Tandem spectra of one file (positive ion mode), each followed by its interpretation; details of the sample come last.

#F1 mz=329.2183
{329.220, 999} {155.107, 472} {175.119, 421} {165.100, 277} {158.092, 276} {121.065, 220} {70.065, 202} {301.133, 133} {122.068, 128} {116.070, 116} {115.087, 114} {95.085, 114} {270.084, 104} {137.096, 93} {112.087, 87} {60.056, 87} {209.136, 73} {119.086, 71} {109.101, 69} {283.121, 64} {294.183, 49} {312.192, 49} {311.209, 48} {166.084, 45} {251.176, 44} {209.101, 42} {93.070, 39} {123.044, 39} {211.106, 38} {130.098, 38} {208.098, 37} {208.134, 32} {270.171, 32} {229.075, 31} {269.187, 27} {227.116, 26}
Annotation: C15H29N4O4+; most likely C15H28N4O4 as [M+H]+. No structure assigned. Likely class: Carboxylic acids and derivatives. A better scan would help confirm this. RT 179 s.
Peaks:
  70.065 C4H8N+
  93.070 C7H9+
  95.085 C7H11+
  109.101 C8H13+
  112.087 C5H10N3+
  115.087 C5H11N2O+
  116.070 C5H10NO2+
  119.086 C9H11+
  121.065 C8H9O+
  123.044 C7H7O2+
  130.098 C5H12N3O+ (loss of C10H17NO3)
  137.096 C9H13O+ (loss of C6H16N4O3)
  155.107 C9H15O2+ (loss of C6H14N4O2)
  158.092 C6H12N3O2+ (loss of C9H17NO2)
  175.119 C6H15N4O2+ (loss of C9H14O2)
  251.176 C14H23N2O2+ (loss of CH6N2O2)
  269.187 C14H25N2O3+ (loss of CH4N2O)
  311.209 C15H27N4O3+ (loss of H2O)
  312.192 C15H26N3O4+ (loss of NH3)
  329.220 C15H29N4O4+ (precursor)

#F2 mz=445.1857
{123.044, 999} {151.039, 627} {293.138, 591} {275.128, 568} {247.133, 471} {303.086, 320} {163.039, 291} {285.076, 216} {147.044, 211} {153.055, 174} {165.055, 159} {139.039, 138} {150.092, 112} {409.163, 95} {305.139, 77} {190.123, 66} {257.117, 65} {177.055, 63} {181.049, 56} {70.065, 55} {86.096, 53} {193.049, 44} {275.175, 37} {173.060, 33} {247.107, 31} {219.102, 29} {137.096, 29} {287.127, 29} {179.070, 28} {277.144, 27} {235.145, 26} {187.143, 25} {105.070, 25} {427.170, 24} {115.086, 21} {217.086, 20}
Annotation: C24H29O8+; most likely C24H28O8 as [M+H]+. No structure assigned. Likely class: Flavonoids. RT 181 s.
Peaks:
  123.044 C7H7O2+
  139.039 C7H7O3+
  147.044 C9H7O2+
  151.039 C8H7O3+
  153.055 C8H9O3+
  163.039 C9H7O3+
  165.055 C9H9O3+
  177.055 C10H9O3+
  181.049 C9H9O4+
  193.049 C10H9O4+
  247.133 C15H19O3+ (loss of C9H10O5)
  257.117 C16H17O3+ (loss of C8H12O5)
  275.128 C16H19O4+ (loss of C8H10O4)
  285.076 C16H13O5+ (loss of C8H16O3)
  293.138 C16H21O5+ (loss of C8H8O3)
  303.086 C16H15O6+ (loss of C8H14O2)
  305.139 C17H21O5+ (loss of C7H8O3)
  409.163 C24H25O6+ (loss of 2 H2O)

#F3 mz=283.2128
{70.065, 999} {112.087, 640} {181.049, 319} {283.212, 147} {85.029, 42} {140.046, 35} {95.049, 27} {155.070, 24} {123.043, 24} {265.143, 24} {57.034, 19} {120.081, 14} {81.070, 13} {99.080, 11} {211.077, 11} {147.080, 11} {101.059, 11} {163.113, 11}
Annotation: Low-mass fragments fit 112.087 C5H10N3+, 70.065 C4H8N+. Commonly read as 70.065 (proline immonium), though other structures fit. No formula scored well. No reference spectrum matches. RT 182 s.

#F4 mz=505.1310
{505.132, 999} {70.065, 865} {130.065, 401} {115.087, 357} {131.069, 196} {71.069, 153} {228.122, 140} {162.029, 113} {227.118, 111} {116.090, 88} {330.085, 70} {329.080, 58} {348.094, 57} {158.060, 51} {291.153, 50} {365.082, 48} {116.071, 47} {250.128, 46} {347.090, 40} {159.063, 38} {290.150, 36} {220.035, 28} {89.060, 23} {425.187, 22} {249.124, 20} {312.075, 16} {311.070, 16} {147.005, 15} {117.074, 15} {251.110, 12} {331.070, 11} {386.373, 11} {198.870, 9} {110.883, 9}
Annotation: Low-mass fragments fit 130.065 C9H8N+, 116.071 C5H10NO2+, 115.087 C5H11N2O+, 70.065 C4H8N+. Commonly read as 130.065 (indole methylene), 70.065 (proline immonium), though other structures fit. No formula scored well. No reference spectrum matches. RT 182 s.

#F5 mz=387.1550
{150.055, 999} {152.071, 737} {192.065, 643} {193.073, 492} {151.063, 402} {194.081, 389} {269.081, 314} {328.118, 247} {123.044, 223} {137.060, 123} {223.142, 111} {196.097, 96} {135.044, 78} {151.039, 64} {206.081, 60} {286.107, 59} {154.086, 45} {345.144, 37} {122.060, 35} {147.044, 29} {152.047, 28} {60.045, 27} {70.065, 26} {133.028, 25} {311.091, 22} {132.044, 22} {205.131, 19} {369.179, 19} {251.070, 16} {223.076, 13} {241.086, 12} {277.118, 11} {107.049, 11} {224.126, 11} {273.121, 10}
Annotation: [M+H]+ of C20H22N2O6; a weak lead is N-Acetyldopamine dimer-3, CC(=O)NCCc1ccc2c(c1)OC(NC(C)=O)C(c1ccc(O)c(O)c1)O2 or something close to it. Likely class: Benzodioxanes. RT 184 s.
Peaks:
  123.044 C7H7O2+
  135.044 C8H7O2+
  137.060 C8H9O2+
  150.055 C8H8NO2+
  151.039 C8H7O3+
  151.063 C8H9NO2+•
  152.071 C8H10NO2+
  154.086 C8H12NO2+
  192.065 C10H10NO3+ (loss of C10H13NO3)
  193.073 C10H11NO3+•
  194.081 C10H12NO3+ (loss of C10H11NO3)
  196.097 C10H14NO3+ (loss of C10H9NO3)
  206.081 C11H12NO3+ (loss of C9H11NO3)
  269.081 C16H13O4+ (loss of C4H10N2O2)
  286.107 C16H16NO4+ (loss of C4H7NO2)
  328.118 C18H18NO5+ (loss of C2H5NO)
Possible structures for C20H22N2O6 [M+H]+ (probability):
  N-Acetyldopamine dimer-3, CC(=O)NCCc1ccc2c(c1)OC(NC(C)=O)C(c1ccc(O)c(O)c1)O2 0.25
  N-Acetyldopamine dimer-1, CC(=O)NCCc1ccc2c(c1)OC(c1ccc(O)c(O)c1)C(NC(C)=O)O2 0.25
  not listed 0.50

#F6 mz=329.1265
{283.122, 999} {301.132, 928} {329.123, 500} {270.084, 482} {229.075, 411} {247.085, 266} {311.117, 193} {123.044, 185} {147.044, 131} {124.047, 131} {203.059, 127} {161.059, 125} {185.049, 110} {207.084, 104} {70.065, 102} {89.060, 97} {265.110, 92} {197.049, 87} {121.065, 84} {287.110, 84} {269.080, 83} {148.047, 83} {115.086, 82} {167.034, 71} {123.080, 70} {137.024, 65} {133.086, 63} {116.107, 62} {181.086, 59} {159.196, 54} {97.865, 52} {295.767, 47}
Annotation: Precursor loses H2O to 311.117, CO to 301.132, CH2O2 to 283.122. Low-mass fragments fit 133.086 C6H13O3+, 123.080 C8H11O+, 123.044 C7H7O2+, 121.065 C8H9O+, 116.107 C6H14NO+, 115.086 C5H11N2O+, 89.060 C4H9O2+, 70.065 C4H8N+. No formula scored well. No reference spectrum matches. RT 185 s.

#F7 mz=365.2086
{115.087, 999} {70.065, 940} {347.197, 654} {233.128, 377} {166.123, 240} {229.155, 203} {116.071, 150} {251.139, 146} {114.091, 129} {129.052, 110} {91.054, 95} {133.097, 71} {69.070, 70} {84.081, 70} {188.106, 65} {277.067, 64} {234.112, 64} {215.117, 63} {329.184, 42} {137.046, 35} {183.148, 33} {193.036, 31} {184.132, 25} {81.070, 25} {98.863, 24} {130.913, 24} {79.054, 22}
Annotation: Low-mass fragments fit 166.123 C10H16NO+, 133.097 C5H13N2O2+, 116.071 C5H10NO2+, 115.087 C5H11N2O+, 114.091 C6H12NO+, 91.054 C7H7+, 84.081 C5H10N+, 70.065 C4H8N+, 69.070 C5H9+. Commonly read as 70.065 (proline immonium), though other structures fit. Ranked ion formulas (unconfirmed): C20H25N6O+, score 0.29. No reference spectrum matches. RT 185 s.

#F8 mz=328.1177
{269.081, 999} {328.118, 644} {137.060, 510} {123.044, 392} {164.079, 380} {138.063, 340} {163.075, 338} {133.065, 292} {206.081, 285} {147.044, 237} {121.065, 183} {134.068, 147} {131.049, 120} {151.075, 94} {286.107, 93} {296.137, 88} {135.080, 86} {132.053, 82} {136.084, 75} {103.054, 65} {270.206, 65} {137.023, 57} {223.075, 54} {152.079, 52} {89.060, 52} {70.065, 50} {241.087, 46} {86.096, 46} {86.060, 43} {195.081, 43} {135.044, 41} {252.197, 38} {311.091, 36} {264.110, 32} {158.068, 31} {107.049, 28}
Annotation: Best ion formula, uncertain: C18H18NO5+. RT 186 s.
Peaks:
  70.065 C4H8N+
  86.060 C4H8NO+
  103.054 C8H7+
  121.065 C8H9O+
  123.044 C7H7O2+
  131.049 C9H7O+ (loss of C9H11NO4)
  133.065 C9H9O+ (loss of C9H9NO4)
  135.044 C8H7O2+ (loss of C10H11NO3)
  135.080 C9H11O+ (loss of C9H7NO4)
  137.023 C7H5O3+ (loss of C11H13NO2)
  137.060 C8H9O2+ (loss of C10H9NO3)
  147.044 C9H7O2+ (loss of C9H11NO3)
  151.075 C9H11O2+ (loss of C9H7NO3)
  163.075 C10H11O2+ (loss of C8H7NO3)
  195.081 C14H11O+ (loss of C4H7NO4)
  206.081 C11H12NO3+ (loss of C7H6O2)
  223.075 C15H11O2+ (loss of C3H7NO3)
  241.087 C15H13O3+ (loss of C3H5NO2)
  269.081 C16H13O4+ (loss of C2H5NO)
  286.107 C16H16NO4+ (loss of C2H2O)
  328.118 C18H18NO5+ (precursor)
Possible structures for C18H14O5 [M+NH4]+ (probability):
  COc1ccc(C=C2Oc3cc(OC(C)=O)ccc3C2=O)cc1 0.15
  not listed 0.85

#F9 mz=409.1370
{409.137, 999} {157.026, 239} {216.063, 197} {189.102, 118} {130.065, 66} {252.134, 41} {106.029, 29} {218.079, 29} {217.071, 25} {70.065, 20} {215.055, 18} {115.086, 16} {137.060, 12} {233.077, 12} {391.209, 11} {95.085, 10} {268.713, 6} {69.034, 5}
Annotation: Best ion formula, uncertain: C20H22N2NaO6+. A better scan would help confirm this. RT 186 s.
Peaks:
  70.065 C4H8N+
  106.029 C6H4NO+
  115.086 C5H11N2O+
  130.065 C9H8N+
  137.060 C8H9O2+
  157.026 C8H6NaO2+
  189.102 C11H13N2O+
  215.055 C9H11O6+ (loss of C11H11N2Na)
  216.063 C10H11NNaO3+ (loss of C10H11NO3)
  217.071 C9H13O6+ (loss of C11H9N2Na)
  218.079 C10H13NNaO3+ (loss of C10H9NO3)
  233.077 C8H13N2O6+ (loss of C12H9Na)
  409.137 C20H22N2NaO6+ (precursor)

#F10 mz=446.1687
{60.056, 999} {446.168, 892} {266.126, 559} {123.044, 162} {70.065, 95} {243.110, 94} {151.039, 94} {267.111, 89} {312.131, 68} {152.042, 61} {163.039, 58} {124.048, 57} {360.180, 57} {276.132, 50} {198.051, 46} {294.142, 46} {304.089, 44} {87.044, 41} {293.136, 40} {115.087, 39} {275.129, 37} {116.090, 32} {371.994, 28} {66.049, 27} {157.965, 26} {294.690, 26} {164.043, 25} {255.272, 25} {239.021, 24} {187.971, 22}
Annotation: Low-mass fragments fit 123.044 C7H7O2+, 70.065 C4H8N+. Ranked ion formulas (unconfirmed): C18H29N3O8P+, score 0.46. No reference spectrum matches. RT 187 s.

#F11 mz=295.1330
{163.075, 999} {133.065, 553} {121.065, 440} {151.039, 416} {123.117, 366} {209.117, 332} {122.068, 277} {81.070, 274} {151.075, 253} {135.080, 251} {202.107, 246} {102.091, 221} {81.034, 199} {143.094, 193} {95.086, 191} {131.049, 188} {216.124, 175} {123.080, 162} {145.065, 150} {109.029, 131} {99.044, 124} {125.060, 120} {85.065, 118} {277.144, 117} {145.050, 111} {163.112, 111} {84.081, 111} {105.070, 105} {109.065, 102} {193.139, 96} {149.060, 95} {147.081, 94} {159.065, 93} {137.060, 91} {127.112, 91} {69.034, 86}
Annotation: Low-mass fragments fit 163.112 C11H15O+, 159.065 C7H11O4+, 145.050 C6H9O4+, 137.060 C8H9O2+, 135.080 C9H11O+, 127.112 C8H15O+, 125.060 C7H9O2+, 123.117 C9H15+, 123.080 C8H11O+, 121.065 C8H9O+, 109.065 C7H9O+, 109.029 C6H5O2+, 105.070 C8H9+, 102.091 C5H12NO+, 99.044 C5H7O2+, 95.086 C7H11+, 85.065 C5H9O+, 84.081 C5H10N+, 81.070 C6H9+, 81.034 C5H5O+, 69.034 C4H5O+. No formula scored well. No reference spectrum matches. RT 190 s.

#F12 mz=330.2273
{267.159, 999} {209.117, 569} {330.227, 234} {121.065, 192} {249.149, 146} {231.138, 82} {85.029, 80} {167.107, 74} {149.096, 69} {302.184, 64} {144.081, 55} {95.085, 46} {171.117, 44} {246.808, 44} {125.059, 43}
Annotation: [M+NH4]+ of C17H28O5, probably Arteether, CCOC1OC2OC3(C)CCC4C(C)CCC(C1C)C24OO3. Likely class: Prenol lipids. RT 190 s.
Peaks:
  85.029 C4H5O2+
  95.085 C7H11+
  121.065 C8H9O+
  125.059 C7H9O2+
  149.096 C10H13O+ (loss of C7H19NO4)
  167.107 C10H15O2+ (loss of C7H17NO3)
  171.117 C13H15+ (loss of C4H17NO5)
  231.138 C15H19O2+ (loss of C2H13NO3)
  249.149 C15H21O3+ (loss of C2H11NO2)
  267.159 C15H23O4+ (piece *C1OC2OC3(C)CCC4C(C)CCC(C1C)C24OO3)
  330.227 C17H32NO5+ (precursor)
Possible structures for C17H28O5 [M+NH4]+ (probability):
  Arteether, CCOC1OC2OC3(C)CCC4C(C)CCC(C1C)C24OO3 0.85
  not listed 0.15

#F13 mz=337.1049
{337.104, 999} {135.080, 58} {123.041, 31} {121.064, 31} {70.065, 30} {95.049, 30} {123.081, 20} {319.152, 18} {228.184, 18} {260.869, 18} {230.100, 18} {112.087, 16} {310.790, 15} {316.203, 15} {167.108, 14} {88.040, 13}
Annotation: Low-mass fragments fit 135.080 C9H11O+, 121.064 C8H9O+, 112.087 C5H10N3+, 95.049 C6H7O+, 70.065 C4H8N+. Commonly read as 70.065 (proline immonium), though other structures fit. No formula scored well. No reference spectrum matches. RT 192 s.

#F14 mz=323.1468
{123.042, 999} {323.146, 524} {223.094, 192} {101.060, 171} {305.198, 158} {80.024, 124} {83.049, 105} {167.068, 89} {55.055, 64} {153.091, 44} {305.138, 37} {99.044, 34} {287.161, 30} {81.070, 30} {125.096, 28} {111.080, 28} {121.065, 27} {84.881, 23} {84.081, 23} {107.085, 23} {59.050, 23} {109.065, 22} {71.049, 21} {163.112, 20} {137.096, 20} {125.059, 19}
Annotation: C15H24NaO6+; most likely C15H24O6 as [M+Na]+. No structure assigned. RT 193 s.
Peaks:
  55.055 C4H7+
  83.049 C5H7O+
  101.060 C5H9O2+
  123.042 C5H8NaO2+
  153.091 C9H13O2+ (loss of C6H11NaO4)
  167.068 C7H12NaO3+ (loss of C8H12O3)
  223.094 C10H16NaO4+ (loss of C5H8O2)
  323.146 C15H24NaO6+ (precursor)

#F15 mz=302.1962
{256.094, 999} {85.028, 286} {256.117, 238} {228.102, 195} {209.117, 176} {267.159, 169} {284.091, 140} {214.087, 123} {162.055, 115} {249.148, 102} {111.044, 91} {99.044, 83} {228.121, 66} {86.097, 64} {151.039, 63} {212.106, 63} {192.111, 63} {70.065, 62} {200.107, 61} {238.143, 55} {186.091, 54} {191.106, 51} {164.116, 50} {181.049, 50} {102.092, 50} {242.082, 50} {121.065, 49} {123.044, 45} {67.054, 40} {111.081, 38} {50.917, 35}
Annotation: Best ion formula, uncertain: C15H28NO5+. Some main peaks are unassigned, so the spectrum may be mixed. RT 198 s.

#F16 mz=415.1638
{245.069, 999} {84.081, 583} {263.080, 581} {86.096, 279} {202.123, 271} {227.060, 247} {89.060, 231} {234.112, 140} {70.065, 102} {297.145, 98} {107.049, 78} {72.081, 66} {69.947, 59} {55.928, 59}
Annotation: Low-mass fragments fit 107.049 C7H7O+, 89.060 C4H9O2+, 86.096 C5H12N+, 84.081 C5H10N+, 72.081 C4H10N+, 70.065 C4H8N+. Commonly read as 89.060 (polyethylene glycol unit), 86.096 (leucine or isoleucine immonium), 84.081 (lysine or pipecolate immonium), though other structures fit. No formula scored well. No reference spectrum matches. RT 199 s.

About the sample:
Source given for the study: environmental samples
MS platform: Q Exactive
Sample: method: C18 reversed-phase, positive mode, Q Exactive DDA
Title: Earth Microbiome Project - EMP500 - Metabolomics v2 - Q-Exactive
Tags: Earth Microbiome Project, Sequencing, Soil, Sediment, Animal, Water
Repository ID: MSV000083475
